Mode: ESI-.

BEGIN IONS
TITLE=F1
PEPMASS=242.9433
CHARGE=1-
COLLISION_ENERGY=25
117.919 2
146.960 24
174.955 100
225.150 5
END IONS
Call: Reads as inorganic or metal-containing ion. A better scan would help confirm this. (p = 0.78) The spectrum may be mixed. Eluted at 1423 s.

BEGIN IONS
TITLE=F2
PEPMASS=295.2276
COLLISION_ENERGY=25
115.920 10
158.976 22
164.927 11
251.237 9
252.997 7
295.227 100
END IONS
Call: Best ion formula, uncertain: C18H31O3-. Another ion of the same compound would help confirm this. Eluted at 1420 s.

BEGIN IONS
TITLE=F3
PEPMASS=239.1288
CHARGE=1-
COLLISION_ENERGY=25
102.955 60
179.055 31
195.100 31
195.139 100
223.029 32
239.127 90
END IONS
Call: Best ion formula, uncertain: C13H19O4-. A better scan would help confirm this. The spectrum may be mixed. Eluted at 1425 s.

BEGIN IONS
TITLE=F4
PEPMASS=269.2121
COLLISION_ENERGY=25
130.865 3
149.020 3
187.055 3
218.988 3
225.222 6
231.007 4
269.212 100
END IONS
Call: Best ion formula, uncertain: C16H29O3-. A better scan would help confirm this. Eluted at 1423 s.

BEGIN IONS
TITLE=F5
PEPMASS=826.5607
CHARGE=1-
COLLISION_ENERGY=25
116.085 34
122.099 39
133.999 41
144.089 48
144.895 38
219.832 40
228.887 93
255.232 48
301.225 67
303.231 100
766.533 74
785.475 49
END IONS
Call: Best ion formula, uncertain: C45H81NO10P-. Eluted at 1419 s.

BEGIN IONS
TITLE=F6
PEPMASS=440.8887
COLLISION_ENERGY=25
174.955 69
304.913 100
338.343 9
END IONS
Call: Reads as inorganic or metal-containing ion. A better scan would help confirm this. (p = 0.78). Eluted at 1428 s.

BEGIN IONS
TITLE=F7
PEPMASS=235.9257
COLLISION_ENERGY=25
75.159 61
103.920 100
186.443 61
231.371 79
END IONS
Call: Reads as inorganic or metal-containing ion. A better scan would help confirm this. (p = 0.78). Eluted at 1417 s.

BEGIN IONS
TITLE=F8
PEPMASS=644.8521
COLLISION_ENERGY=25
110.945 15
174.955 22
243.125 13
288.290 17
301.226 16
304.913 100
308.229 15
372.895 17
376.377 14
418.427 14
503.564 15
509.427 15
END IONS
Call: Reads as inorganic or metal-containing ion. A better scan would help confirm this. (p = 0.78). Eluted at 1424 s.

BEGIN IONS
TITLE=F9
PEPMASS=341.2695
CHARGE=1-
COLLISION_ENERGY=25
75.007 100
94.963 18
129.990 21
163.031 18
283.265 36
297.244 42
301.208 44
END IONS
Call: Best ion formula, uncertain: C20H37O4-. Eluted at 1429 s.

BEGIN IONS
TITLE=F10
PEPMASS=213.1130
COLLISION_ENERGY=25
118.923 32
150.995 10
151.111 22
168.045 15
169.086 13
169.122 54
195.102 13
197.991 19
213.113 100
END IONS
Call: Mass differences fit CO2 to 169.122. The spectrum may be mixed. Eluted at 1424 s.

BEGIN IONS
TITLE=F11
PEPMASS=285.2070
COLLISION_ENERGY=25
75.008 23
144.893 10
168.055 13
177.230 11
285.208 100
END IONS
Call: Best ion formula, uncertain: C16H29O4-. Eluted at 1421 s.

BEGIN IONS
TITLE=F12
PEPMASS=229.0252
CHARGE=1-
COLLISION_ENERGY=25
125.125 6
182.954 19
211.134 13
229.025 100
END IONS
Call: Reads as inorganic or metal-containing ion. A better scan would help confirm this. (p = 0.78) The spectrum may be mixed. Eluted at 1418 s.

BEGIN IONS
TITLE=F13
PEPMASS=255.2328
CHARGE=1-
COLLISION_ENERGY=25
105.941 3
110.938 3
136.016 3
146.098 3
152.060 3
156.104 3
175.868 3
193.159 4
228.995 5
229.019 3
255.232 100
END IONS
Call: Best ion formula, uncertain: C16H31O2-. Possibly formed in the source. Eluted at 1424 s.

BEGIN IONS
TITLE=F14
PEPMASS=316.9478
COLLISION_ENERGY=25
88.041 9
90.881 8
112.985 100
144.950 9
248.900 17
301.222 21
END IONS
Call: Reads as inorganic or metal-containing ion. (p = 0.65). Eluted at 1431 s.

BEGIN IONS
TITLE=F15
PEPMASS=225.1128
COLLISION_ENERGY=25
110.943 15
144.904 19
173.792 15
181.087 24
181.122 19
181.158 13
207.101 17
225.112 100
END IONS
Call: Best ion formula, uncertain: C12H17O4-. A better scan would help confirm this. The spectrum may be mixed. Eluted at 1418 s.

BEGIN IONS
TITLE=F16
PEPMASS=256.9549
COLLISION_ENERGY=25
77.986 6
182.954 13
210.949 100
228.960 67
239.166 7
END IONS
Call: Reads as inorganic or metal-containing ion. (p = 0.80) The spectrum may be mixed. Eluted at 1422 s.

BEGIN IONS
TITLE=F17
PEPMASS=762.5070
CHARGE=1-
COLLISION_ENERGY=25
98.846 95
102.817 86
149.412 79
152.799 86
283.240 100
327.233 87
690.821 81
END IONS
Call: Best ion formula, uncertain: C43H73NO8P-. A better scan would help confirm this. Much of the strong signal is not assigned to this ion. Eluted at 1416 s.

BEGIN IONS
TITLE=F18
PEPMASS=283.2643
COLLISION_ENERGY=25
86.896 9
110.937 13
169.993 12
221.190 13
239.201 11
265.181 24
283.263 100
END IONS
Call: The ion is C18H35O2-. Possibly formed in the source. The spectrum may be mixed. Eluted at 1427 s.

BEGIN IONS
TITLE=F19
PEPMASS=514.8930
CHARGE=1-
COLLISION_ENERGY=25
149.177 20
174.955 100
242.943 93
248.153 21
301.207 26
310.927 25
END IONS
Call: Reads as inorganic or metal-containing ion. (p = 0.80). Eluted at 1428 s.

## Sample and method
Sample origin: Mus musculus
MS platform: Thermo Q Exactive Plus Orbitrap
Preparation in this study: Liver lipids extracted by MTBE/methanol/water, dried under nitrogen; reversed-phase C18 UPLC; Q Exactive Plus, positive and negative ESI, MS1 200-1800, HCD MS2; LipidSearch identification.
Genotype: wild type
Treatment: 24 h fasting, no NAC
Material: liver
Method: negative mode, reversed phase C18
Run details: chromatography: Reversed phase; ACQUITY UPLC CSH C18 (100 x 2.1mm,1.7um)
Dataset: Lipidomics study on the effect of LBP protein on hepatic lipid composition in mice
